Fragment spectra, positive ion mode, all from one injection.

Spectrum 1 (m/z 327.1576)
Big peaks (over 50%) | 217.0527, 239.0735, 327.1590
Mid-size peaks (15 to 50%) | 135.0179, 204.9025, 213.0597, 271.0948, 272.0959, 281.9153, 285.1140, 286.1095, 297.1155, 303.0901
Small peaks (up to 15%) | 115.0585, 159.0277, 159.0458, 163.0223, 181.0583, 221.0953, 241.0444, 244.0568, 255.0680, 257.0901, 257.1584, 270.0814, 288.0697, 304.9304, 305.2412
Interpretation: Tentative composition C20H23O4+. Some main peaks are unassigned, so the spectrum may be mixed. Eluted at 457 s.

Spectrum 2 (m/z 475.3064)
Big peaks (over 50%) | 401.2328 [C24H33O5+ (loss of C4H10O)]
Mid-size peaks (15 to 50%) | 219.1367 [C14H19O2+], 327.2349, 355.2234, 356.2251, 373.2492 [C27H33O+]
Small peaks (up to 15%) | 121.0321, 134.1039, 137.0096, 163.1571, 175.1467 [C13H19+], 181.0070, 193.1239, 199.1434, 221.1525 [C14H21O2+], 251.0638, 259.0976, 276.9735, 299.9030, 359.8858, 374.2312, 377.3681, 396.9921, 404.2172, 405.1699, 414.3507, 422.2257, 457.7453
Interpretation: Tentative composition C28H43O6+. This scan alone may not settle the call. Eluted at 458 s.
Chance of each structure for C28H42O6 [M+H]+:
- Ambruticin, CCC1OC(C(C)=CC(C)C=CC2C(C)C2C=CC2OC(CC(=O)O)CC(O)C2O)CC=C1C (0.34)
- something else (0.66)

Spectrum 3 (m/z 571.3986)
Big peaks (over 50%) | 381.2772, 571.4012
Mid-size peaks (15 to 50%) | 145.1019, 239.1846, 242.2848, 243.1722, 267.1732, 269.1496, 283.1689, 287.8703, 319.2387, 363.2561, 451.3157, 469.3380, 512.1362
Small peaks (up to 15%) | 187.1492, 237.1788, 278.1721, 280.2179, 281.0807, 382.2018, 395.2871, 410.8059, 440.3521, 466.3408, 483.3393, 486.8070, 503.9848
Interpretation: Tentative composition C35H55O6+. This scan alone may not settle the call. Eluted at 441 s.

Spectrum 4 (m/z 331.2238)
Big peaks (over 50%) | 81.0311 [C3H6NaO+], 243.1725
Mid-size peaks (15 to 50%) | 109.1028, 111.0435 [C6H7O2+], 129.0520 [C4H10NaO3+], 149.0578 [C7H10NaO2+], 166.9824, 331.2249 [precursor]
Small peaks (up to 15%) | 80.9470, 107.0848 [C8H11+], 121.0979, 135.0061, 135.1213, 163.0213, 163.1423, 203.1881, 261.1922, 267.9178, 270.9889, 282.8709, 291.8876, 296.9139, 307.6721, 308.9131, 309.0927, 309.9041, 311.2108, 318.9329
Interpretation: Tentative composition C19H32NaO3+. This scan alone may not settle the call. Eluted at 446 s.
Chance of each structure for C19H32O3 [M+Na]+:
- CC1=CC2C(CC1OC(=O)C(C)C)C(C)CCC2C(C)(C)O (0.14)
- something else (0.86)

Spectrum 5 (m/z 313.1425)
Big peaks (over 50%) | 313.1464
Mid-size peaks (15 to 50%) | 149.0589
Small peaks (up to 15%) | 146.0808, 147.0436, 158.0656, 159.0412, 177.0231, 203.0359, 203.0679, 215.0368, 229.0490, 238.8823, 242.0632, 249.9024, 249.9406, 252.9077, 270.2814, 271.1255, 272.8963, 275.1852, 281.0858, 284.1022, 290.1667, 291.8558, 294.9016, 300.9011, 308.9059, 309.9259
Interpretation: Low-mass fragments fit 146.0808 C6H12NO3+. Formula: undetermined. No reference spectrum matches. Eluted at 451 s.

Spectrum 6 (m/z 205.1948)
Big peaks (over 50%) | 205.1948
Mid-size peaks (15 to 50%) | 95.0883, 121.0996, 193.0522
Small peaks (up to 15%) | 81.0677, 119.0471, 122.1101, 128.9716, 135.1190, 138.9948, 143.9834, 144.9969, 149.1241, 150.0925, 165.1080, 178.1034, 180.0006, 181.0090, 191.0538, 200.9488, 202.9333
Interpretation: Ion formula C15H25+; adduct and structure open. Some main peaks are unassigned, so the spectrum may be mixed. Eluted at 460 s.

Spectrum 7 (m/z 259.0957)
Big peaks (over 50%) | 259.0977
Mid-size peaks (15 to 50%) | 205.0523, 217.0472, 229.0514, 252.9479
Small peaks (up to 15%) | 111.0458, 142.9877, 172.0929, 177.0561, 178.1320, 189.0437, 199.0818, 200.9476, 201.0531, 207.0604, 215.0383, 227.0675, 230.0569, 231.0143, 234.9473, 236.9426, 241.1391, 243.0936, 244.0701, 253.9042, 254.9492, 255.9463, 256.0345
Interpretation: Tentative composition C15H15O4+. This scan alone may not settle the call. Eluted at 447 s.

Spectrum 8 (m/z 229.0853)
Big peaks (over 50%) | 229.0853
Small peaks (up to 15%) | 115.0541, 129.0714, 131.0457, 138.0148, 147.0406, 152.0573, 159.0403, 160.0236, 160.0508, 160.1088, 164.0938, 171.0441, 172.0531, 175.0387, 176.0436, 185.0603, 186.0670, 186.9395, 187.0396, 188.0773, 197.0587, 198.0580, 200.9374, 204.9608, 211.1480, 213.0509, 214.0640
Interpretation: Ion formula C14H13O3+; adduct and structure open. Eluted at 454 s.

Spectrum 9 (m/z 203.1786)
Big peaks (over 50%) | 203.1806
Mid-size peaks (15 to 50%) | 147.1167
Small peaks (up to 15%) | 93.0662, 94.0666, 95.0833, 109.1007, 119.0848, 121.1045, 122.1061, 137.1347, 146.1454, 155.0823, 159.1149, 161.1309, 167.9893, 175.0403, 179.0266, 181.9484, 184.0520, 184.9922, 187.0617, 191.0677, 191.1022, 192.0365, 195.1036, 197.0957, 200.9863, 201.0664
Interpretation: Losses from the precursor: C3H6 to 161.1309, C4H8 to 147.1167. Low-mass fragments fit 147.1167 C11H15+, 119.0848 C9H11+, 109.1007 C8H13+. Formula: undetermined. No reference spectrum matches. Eluted at 447 s.

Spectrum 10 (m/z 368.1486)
Big peaks (over 50%) | 368.1479 [precursor]
Mid-size peaks (15 to 50%) | 338.1032 [C19H16NO5+ (loss of C2H6)]
Small peaks (up to 15%) | 104.0500 [C7H6N+], 213.0529 [C13H9O3+], 246.0797, 263.0545, 267.0921, 281.0750, 281.9407, 282.0735 [C16H12NO4+ (loss of C5H10O)], 283.0463 [C15H9NO5+•], 295.0853, 298.0661, 305.0706, 310.1026, 311.0743, 312.0887, 315.1887, 320.0945, 322.0714, 324.1250, 325.0899, 329.8783, 334.1042 [C20H16NO4+ (loss of CH6O)], 339.0721, 342.8730, 353.1203, 354.1156
Interpretation: [M+H]+ of C21H21NO5; best candidate, uncertain: Oxypalmatine, COc1cc2c(cc1OC)-c1cc3ccc(OC)c(OC)c3c(=O)n1CC2. Eluted at 463 s.
Chance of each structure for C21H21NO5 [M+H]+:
- Oxypalmatine, COc1cc2c(cc1OC)-c1cc3ccc(OC)c(OC)c3c(=O)n1CC2 (0.56)
- COc1ccc2cc3n(c(=O)c2c1)CCc1c-3cc(OC)c(OC)c1OC (0.04)
- COc1cc2c(cc1OC)CCN1C(=O)c3c(ccc(OC)c3OC)C1=C2 (0.03)
- something else (0.37)

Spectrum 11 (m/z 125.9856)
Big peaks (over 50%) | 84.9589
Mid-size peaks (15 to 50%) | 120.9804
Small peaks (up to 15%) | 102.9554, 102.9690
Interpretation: Likely calcium adduct ion: CaC3H4NO2+. Eluted at 462 s.

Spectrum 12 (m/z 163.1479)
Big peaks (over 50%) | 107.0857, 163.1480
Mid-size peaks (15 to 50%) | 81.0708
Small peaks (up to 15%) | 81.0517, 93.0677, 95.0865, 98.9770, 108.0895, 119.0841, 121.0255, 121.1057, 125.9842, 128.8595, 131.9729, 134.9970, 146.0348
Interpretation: Ion formula C12H19+; adduct and structure open. Eluted at 446 s.

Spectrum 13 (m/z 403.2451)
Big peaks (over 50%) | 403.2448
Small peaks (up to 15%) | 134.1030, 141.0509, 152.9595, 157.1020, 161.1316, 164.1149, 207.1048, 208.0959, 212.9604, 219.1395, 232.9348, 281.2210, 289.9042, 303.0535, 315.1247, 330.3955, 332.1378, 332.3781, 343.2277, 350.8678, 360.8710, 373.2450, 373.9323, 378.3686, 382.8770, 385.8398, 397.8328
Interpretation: Tentative composition C22H36NaO5+. Eluted at 458 s.

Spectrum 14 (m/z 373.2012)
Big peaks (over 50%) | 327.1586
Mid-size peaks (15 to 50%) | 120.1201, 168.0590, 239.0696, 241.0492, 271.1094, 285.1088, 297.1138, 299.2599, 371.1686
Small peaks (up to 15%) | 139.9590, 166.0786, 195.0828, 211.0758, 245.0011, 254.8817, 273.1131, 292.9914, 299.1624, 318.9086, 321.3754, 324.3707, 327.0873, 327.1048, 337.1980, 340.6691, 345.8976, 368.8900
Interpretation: Tentative composition C22H29O5+. Some main peaks are unassigned, so the spectrum may be mixed. Eluted at 458 s.

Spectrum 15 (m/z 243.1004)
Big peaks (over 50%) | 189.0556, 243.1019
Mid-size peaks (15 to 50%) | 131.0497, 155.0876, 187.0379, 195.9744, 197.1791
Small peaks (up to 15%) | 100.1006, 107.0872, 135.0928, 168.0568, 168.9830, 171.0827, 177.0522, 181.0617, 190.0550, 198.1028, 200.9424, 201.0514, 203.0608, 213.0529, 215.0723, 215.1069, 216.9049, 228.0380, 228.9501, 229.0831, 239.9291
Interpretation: Tentative composition C15H15O3+. Eluted at 456 s.

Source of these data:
Source: Citrus sinensis
MS platform: maXis 4G
Preparation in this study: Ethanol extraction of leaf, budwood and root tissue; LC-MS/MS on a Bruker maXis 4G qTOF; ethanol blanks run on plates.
Extract: ethanol
Data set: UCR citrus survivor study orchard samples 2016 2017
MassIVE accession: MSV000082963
